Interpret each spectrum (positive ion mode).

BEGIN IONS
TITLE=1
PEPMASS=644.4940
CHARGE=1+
89.0597 999 C4H9O2+
133.0858 460 C6H13O3+
57.0703 248 C4H9+
71.0858 241 C5H11+
177.1119 175 C8H17O4+
85.1012 167 C6H13+
73.0650 78 C4H9O+
104.1065 71
80.9479 45
117.0910 39
87.0439 39
97.1012 32
257.2473 29
111.1169 25
END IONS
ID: [M+NH4]+ of C32H66O11; a weak lead is CCCCCCCCCCCCOCCOCCOCCOCCOCCOCCOCCOCCOCCOCCO or something close to it. Class: Organooxygen compounds. (p = 0.53). tR 4.9 min.
Ranked candidates for C32H66O11 [M+NH4]+: CCCCCCCCCCCCOCCOCCOCCOCCOCCOCCOCCOCCOCCOCCO 0.53; other 0.47

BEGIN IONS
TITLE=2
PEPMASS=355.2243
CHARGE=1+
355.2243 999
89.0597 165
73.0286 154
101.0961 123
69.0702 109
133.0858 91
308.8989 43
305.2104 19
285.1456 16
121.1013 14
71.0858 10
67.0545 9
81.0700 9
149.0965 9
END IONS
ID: By mass alone: 149.0965 C10H13O+, 133.0858 C6H13O3+, 121.1013 C9H13+, 101.0961 C6H13O+, 89.0597 C4H9O2+, 81.0700 C6H9+, 73.0286 C3H5O2+, 71.0858 C5H11+, 69.0702 C5H9+, 67.0545 C5H7+. Often a marker: 133.0858 (polyethylene glycol unit), 89.0597 (polyethylene glycol unit); isomers are possible. Ranked ion formulas (unconfirmed): C16H36O6P+ 0.32. tR 4.8 min.

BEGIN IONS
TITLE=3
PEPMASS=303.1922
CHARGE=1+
303.1927 999 precursor
91.0542 213 C7H7+
105.0700 181 C8H9+ (C9H19NaO3 lost)
93.0700 156 C7H9+
119.0855 92 C9H11+ (C8H17NaO3 lost)
145.1015 91 C11H13+ (C6H15NaO3 lost)
81.0699 91 C6H9+
95.0856 88 C7H11+
131.0854 82 C10H11+ (C7H17NaO3 lost)
69.0701 77 C5H9+
284.2061 76
159.1168 67 C12H15+ (C5H13NaO3 lost)
107.0853 62 C8H11+ (C9H17NaO3 lost)
67.0545 55 C5H7+
END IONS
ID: Tentative composition C17H28NaO3+. (p = 0.51). tR 4.7 min.

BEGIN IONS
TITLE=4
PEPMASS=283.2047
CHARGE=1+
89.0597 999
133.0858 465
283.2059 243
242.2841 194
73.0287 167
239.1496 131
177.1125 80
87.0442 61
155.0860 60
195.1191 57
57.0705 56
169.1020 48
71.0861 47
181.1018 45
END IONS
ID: Tentative composition C20H27O+. This scan alone may not settle the call. Much of the strong signal is not assigned to this ion. tR 4.6 min.

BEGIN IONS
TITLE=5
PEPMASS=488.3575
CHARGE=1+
89.0597 999
133.0859 718
359.2063 537 C18H31O7+ (*c1ccc(OCCOCCOCCOCCOCCOCCO)cc1)
121.0647 535 C8H9O+
57.0704 510 C4H9+ (*C(C)(C)C)
165.0910 377 C10H13O2+
277.2157 329
233.1899 247 C16H25O+ (*CCOc1ccc(C(C)(C)CC(C)(C)C)cc1)
471.3316 241 C26H47O7+ (NH3 lost)
177.1124 188
209.1172 139 C12H17O3+
147.0807 103 C10H11O+
87.0441 85 C4H7O2+
73.0287 85 C3H5O2+
END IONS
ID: Likely CC(C)(C)CC(C)(C)c1ccc(OCCOCCOCCOCCOCCOCCO)cc1 (C26H46O7, [M+NH4]+). Class: Benzene and substituted derivatives. (p = 0.78). tR 4.5 min.
Ranked candidates for C26H46O7 [M+NH4]+: CC(C)(C)CC(C)(C)c1ccc(OCCOCCOCCOCCOCCOCCO)cc1 0.78; other 0.22

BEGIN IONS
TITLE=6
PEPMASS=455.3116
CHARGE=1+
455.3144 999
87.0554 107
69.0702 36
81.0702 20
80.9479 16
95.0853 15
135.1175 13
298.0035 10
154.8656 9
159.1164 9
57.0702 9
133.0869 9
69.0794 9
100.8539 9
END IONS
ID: By mass alone: 159.1164 C12H15+, 135.1175 C10H15+, 95.0853 C7H11+, 87.0554 C3H7N2O+, 81.0702 C6H9+, 69.0702 C5H9+, 57.0702 C4H9+. Ranked ion formulas (unconfirmed): C24H43N2O6+ 0.28. tR 4.8 min.

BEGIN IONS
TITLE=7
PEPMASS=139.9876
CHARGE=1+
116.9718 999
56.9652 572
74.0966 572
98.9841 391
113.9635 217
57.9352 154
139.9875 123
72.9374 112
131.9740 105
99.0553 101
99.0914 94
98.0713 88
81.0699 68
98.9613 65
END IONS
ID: Likely inorganic or metal-containing ion. (p = 0.80). tR 4.5 min.

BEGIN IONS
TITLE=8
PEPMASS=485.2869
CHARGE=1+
485.2864 999 precursor
359.2195 288 C20H32NaO4+ (C7H10O2 lost)
313.2128 87 C19H30NaO2+ (C8H12O4 lost)
341.2082 63 C20H30NaO3+ (C7H12O3 lost)
104.1068 48
360.2226 18
81.0699 17 C6H9+
95.0856 13 C7H11+
184.0728 13
125.1180 13
255.1801 12
128.9751 11
121.1008 11
206.1870 11
END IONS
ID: Tentative composition C27H42NaO6+. (p = 0.68). tR 4.6 min.

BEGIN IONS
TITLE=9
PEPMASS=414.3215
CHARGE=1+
101.0961 999 C6H13O+
69.0702 921 C5H9+
305.2104 252
89.0596 167
277.2159 123
133.0857 105
85.0285 101 C4H5O2+
323.2210 75
373.2354 71
137.0959 56 C9H13O+
337.2371 55 C20H33O4+ (C3H11NO lost)
121.1009 51 C9H13+
81.0699 49 C6H9+
95.0854 47 C7H11+
END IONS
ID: Tentative composition C23H44NO5+. (p = 0.63). tR 4.7 min.

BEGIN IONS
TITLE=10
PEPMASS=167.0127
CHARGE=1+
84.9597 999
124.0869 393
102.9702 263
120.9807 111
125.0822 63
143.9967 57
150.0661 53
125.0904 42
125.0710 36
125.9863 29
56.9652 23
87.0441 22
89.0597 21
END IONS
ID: Probably not a sample metabolite as such: calcium adduct ion, CaC5H7N2O2+. (p = 0.89). tR 4.7 min.

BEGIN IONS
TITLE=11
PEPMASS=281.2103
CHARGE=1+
249.1846 999 C16H25O2+ (CH4O lost)
123.0803 886 C8H11O+ (C9H18O2 lost)
71.0494 557 C4H7O+
95.0854 546 C7H11+ (C10H18O3 lost)
179.1431 461 C12H19O+ (C5H10O2 lost)
133.1010 432 C10H13+ (C7H16O3 lost)
107.0854 362 C8H11+ (C9H18O3 lost)
81.0700 341 C6H9+
121.1012 284 C9H13+ (C8H16O3 lost)
93.0699 274 C7H9+ (C10H20O3 lost)
79.0544 233 C6H7+
87.0441 227 C4H7O2+ (C13H22O lost)
135.1167 207 C10H15+ (C7H14O3 lost)
99.0806 199 C6H11O+ (C11H18O2 lost)
END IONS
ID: Ion formula C17H29O3+; adduct and structure open. (p = 1.00). tR 4.7 min.

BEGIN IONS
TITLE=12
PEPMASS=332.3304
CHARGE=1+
332.3306 999 precursor
91.0541 519 C7H7+
240.2683 267 C16H34N+ (C7H8 lost)
58.0656 196 C3H8N+
81.0699 57 C6H9+
131.0853 31 C10H11+
119.0855 31 C9H11+
67.0544 30 C5H7+
117.0695 29 C9H9+
101.0597 28
93.0700 25 C7H9+
161.0963 24
145.1011 22 C11H13+ (C12H29N lost)
129.0697 22
END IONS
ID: [M]+ of C23H42N; probably Benzyl-dimethyl-tetradecylammonium, CCCCCCCCCCCCCC[N+](C)(C)Cc1ccccc1 or a near isomer. (p = 0.82). tR 4.8 min.
Ranked candidates for C23H42N [M]+: Benzyl-dimethyl-tetradecylammonium, CCCCCCCCCCCCCC[N+](C)(C)Cc1ccccc1 0.82; other 0.18

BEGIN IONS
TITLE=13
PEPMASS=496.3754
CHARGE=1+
104.1069 999 C5H14NO+
496.3760 148 precursor
184.0732 125 C5H15NO4P+
86.0965 105 C5H12N+
124.9998 58 C2H6O4P+
60.0812 40 C3H10N+
105.1102 23
END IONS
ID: Probably LPC O-17:0, C25H54NO6P, as [M+H]+. (p = 0.80). tR 4.6 min.

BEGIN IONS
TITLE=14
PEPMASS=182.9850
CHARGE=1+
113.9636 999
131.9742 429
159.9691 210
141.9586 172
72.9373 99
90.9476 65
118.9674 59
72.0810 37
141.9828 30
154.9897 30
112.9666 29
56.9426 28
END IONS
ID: Likely inorganic or metal-containing ion. (p = 0.80). tR 4.8 min.

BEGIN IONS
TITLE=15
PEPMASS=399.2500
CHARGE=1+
399.2504 999 precursor
89.0597 742
73.0286 723 C3H5O2+
69.0702 487 C5H9+
101.0960 429 C6H13O+
133.0860 350
57.0703 134 C4H9+
55.0547 104 C4H7+
71.0858 96 C5H11+
305.2098 88
95.0855 88 C7H11+
177.1116 83
380.3027 74
199.0726 73 C11H12NaO2+
END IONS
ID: C23H36NaO4+; most likely C23H36O4 as [M+Na]+. No structure assigned. Another ion of the same compound would help confirm this. (p = 0.78). tR 4.8 min.

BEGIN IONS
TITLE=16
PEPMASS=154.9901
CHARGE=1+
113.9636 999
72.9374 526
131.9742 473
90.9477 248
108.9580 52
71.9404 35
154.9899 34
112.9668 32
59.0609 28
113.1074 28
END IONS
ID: Likely inorganic or metal-containing ion. (p = 0.80). tR 4.7 min.

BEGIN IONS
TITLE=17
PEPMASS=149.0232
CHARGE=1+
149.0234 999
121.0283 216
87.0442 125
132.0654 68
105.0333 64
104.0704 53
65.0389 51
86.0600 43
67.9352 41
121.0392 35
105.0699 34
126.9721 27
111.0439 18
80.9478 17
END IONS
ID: Tentative composition C8H5O3+. tR 4.7 min.

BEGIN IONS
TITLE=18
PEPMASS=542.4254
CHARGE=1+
89.0597 999 C4H9O2+
133.0859 481 C6H13O3+
85.1012 208 C6H13+
177.1123 198 C8H17O4+
71.0858 196 C5H11+
57.0704 185 C4H9+
371.2271 105 C16H35O9+ (C11H25N lost)
104.1069 98
184.0731 55
525.3994 39
69.0702 33
97.1012 32
117.0906 29
87.0440 28
END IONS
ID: [M+NH4]+ of C27H56O9; a weak lead is CCCCCCCCCCCOCCOCCOCCOCCOCCOCCOCCOCCO or something close to it. Class: Organooxygen compounds. (p = 0.60). tR 4.7 min.
Ranked candidates for C27H56O9 [M+NH4]+: CCCCCCCCCCCOCCOCCOCCOCCOCCOCCOCCOCCO 0.60; other 0.40

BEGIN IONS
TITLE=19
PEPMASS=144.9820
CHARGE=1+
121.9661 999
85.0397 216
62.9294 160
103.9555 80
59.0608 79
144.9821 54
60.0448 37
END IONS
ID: Likely inorganic or metal-containing ion. This scan alone may not settle the call. (p = 0.78). tR 4.8 min.

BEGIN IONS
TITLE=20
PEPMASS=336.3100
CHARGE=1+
89.0597 999
151.0965 827 C6H15O4+ (C12H27N lost)
133.0860 270
57.0704 248 C4H9+
71.0858 238 C5H11+
85.1013 187 C6H13+
319.2851 153 C18H39O4+ (NH3 lost)
80.9480 65
69.0702 65 C5H9+
107.0701 63 C4H11O3+
95.0854 58 C7H11+
81.0699 54 C6H9+
121.1009 26
67.0544 24
END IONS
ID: [M+NH4]+ of C18H38O4; probably Triethylene Glycol Monododecyl Ether, CCCCCCCCCCCCOCCOCCOCCO or a near isomer. (p = 0.70). tR 4.9 min.
Ranked candidates for C18H38O4 [M+NH4]+: Triethylene Glycol Monododecyl Ether, CCCCCCCCCCCCOCCOCCOCCO 0.70; 2-[2-[2-(10-methylundecoxy)ethoxy]ethoxy]ethanol, CC(C)CCCCCCCCCOCCOCCOCCO 0.03; other 0.27

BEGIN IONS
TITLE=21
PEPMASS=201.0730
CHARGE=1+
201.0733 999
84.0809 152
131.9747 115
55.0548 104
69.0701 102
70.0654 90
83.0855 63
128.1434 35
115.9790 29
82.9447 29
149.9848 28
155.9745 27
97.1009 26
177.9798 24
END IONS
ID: Likely inorganic or metal-containing ion. This scan alone may not settle the call. (p = 0.78). tR 4.9 min.

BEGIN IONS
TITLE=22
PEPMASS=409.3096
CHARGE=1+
69.0702 999 C5H9+
89.0597 953
59.0608 938
133.0859 555
409.3118 485 precursor
83.0856 373 C6H11+
57.0703 369 C4H9+
131.0855 366 C10H11+
239.1486 355
95.0856 355 C7H11+
381.3174 335
145.1013 325 C11H13+
81.0698 323 C6H9+
391.3008 318 C28H39O+ (H2O lost)
END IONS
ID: Tentative composition C28H41O2+. (p = 0.63). tR 4.7 min.

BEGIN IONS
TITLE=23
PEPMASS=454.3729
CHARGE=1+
89.0597 999 C4H9O2+
133.0859 561 C6H13O3+
283.1736 324
57.0703 249 C4H9+
71.0858 178 C5H11+
177.1124 170 C8H17O4+
85.1012 164 C6H13+
437.3477 124 C23H49O7+ (NH3 lost)
95.0856 58 C7H11+
81.0700 56 C6H9+
80.9480 51
59.0495 49 C3H7O+
69.0703 47 C5H9+
109.1014 46 C8H13+
END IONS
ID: [M+NH4]+ of C23H48O7; a weak lead is CCCCCCCCCCCOCCOCCOCCOCCOCCOCCO or something close to it. Class: Organooxygen compounds. (p = 0.65). tR 4.7 min.
Ranked candidates for C23H48O7 [M+NH4]+: CCCCCCCCCCCOCCOCCOCCOCCOCCOCCO 0.65; other 0.35

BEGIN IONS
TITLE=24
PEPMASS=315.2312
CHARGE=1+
315.2313 999 precursor
117.0697 896 C9H9+ (C12H22O2 lost)
131.0854 841 C10H11+ (C11H20O2 lost)
91.0541 522 C7H7+
283.2049 510 C20H27O+ (CH4O lost)
145.1011 496 C11H13+ (C10H18O2 lost)
81.0699 454 C6H9+
93.0698 441 C7H9+
159.1167 433 C12H15+ (C9H16O2 lost)
129.0697 420 C10H9+ (C11H22O2 lost)
95.0854 403 C7H11+
119.0854 394 C9H11+ (C12H20O2 lost)
67.0545 386 C5H7+
265.1945 371 C20H25+ (CH6O2 lost)
END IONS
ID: Tentatively the lipid FA 20:5;O methyl ester (C21H32O3, [M+H-H2O]+). (p = 0.84). tR 4.8 min.

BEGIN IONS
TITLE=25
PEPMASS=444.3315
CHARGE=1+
315.1798 999 C16H27O6+ (*c1ccc(OCCOCCOCCOCCOCCO)cc1)
89.0597 848
121.0647 655 C8H9O+
133.0858 586
165.0910 475 C10H13O2+
57.0703 429 C4H9+ (*C(C)(C)C)
427.3053 254 C24H43O6+ (NH3 lost)
209.1170 205 C12H17O3+
277.2156 176
233.1899 167 C16H25O+ (*CCOc1ccc(C(C)(C)CC(C)(C)C)cc1)
147.0802 104 C10H11O+
177.1122 99
316.1833 98
227.1278 62 C12H19O4+
END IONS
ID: Likely CC(C)(C)CC(C)(C)c1ccc(OCCOCCOCCOCCOCCO)cc1 (C24H42O6, [M+NH4]+). Class: Benzene and substituted derivatives. (p = 0.77). tR 4.5 min.
Ranked candidates for C24H42O6 [M+NH4]+: CC(C)(C)CC(C)(C)c1ccc(OCCOCCOCCOCCOCCO)cc1 0.77; other 0.23

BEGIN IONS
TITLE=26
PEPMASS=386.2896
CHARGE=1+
69.0702 999 C5H9+
101.0960 969 C6H13O+
305.2104 248 C19H29O3+ (C2H11NO2 lost)
163.1118 136 C11H15O+
277.2151 102 C18H29O2+ (C3H11NO3 lost)
87.0440 97 C4H7O2+
97.0648 77 C6H9O+
319.2259 75 C20H31O3+ (CH9NO2 lost)
121.1013 72 C9H13+
139.1121 62 C9H15O+
287.1995 56 C19H27O2+ (C2H13NO3 lost)
137.0959 52 C9H13O+
323.2215 48 C19H31O4+ (C2H9NO lost)
337.2373 47 C20H33O4+ (CH7NO lost)
END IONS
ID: C21H40NO5+; most likely C21H36O5 as [M+NH4]+. No structure assigned. (p = 0.89). tR 4.8 min.

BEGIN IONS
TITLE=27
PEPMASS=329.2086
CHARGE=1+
329.2086 999 precursor
89.0597 510
73.0286 287 C3H5O2+
133.0860 266
283.1752 201
81.0700 118 C6H9+
131.0855 80 C10H11+ (C9H19NaO3 lost)
80.9480 79
90.0632 76
95.0854 75 C7H11+
107.0855 74 C8H11+
93.0698 71 C7H9+
134.0892 68
109.1011 45 C8H13+
END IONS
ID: C19H30NaO3+; most likely C19H30O3 as [M+Na]+. No structure assigned. (p = 0.77). tR 4.6 min.

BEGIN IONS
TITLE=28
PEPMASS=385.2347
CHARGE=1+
385.2350 999 precursor
87.0441 130 C4H7O2+
80.9479 82
81.0700 44 C6H9+
283.1457 41
133.0861 29
82.9449 27
89.0595 26
69.0701 24 C5H9+
119.0853 18 C9H11+
71.0857 18 C5H11+
73.0286 16 C3H5O2+
227.0833 16
95.0855 14 C7H11+
END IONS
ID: Tentative composition C22H34NaO4+. (p = 0.73). tR 4.7 min.
Ranked candidates for C22H34O4 [M+Na]+: CCCCC=CCCCCCCCCCC1=C(O)C(=O)C=C(OC)C1=O 0.34; CCCCC=CCCCCCCCCCC1=C(O)C(=O)C(C)=C(O)C1=O 0.05; other 0.61

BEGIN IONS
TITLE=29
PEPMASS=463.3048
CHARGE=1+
291.2313 999 C19H31O2+ (C8H12O4 lost)
273.2209 459 C19H29O+ (C8H14O5 lost)
161.0962 244 C11H13O+
301.2155 233 C20H29O2+ (C7H14O4 lost)
127.0752 171 C7H11O2+
255.2101 112 C19H27+
81.0700 88 C6H9+
217.1586 86 C15H21O+
137.0597 84 C8H9O2+
163.1119 83 C11H15O+
203.1428 81 C14H19O+
292.2347 78
149.0961 73 C10H13O+
189.1274 70 C13H17O+
END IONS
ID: C27H43O6+; most likely C27H42O6 as [M+H]+. No structure assigned. (p = 0.83). tR 4.5 min.

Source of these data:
Source given for the study: environmental samples
MS platform: Q Exactive
Preparation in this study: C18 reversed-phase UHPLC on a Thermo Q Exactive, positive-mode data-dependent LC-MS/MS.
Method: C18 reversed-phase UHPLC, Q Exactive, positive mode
Title: EMP 500 Metabolomics
